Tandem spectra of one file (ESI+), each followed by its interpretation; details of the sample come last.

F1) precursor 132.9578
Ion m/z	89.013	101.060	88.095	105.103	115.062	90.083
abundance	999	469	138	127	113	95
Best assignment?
Likely inorganic or metal-containing ion. A better scan would help confirm this. Estimated probability 0.77. Elutes at 473 s.

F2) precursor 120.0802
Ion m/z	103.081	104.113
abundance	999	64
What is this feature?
Ion formula probably C8H10N+. A better scan would help confirm this. Much of the strong signal is not assigned to this ion. Elutes at 476 s.

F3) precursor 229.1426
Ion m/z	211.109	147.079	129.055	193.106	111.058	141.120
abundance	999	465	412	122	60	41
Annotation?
Ion formula probably C12H21O4+. A better scan would help confirm this. Much of the strong signal is not assigned to this ion. Elutes at 476 s.

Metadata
MS platform: LTQ Orbitrap Velos (Thermo Scientific)
Study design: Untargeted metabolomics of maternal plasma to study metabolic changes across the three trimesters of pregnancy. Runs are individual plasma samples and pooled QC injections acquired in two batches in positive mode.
Run type: pooled QC
Title: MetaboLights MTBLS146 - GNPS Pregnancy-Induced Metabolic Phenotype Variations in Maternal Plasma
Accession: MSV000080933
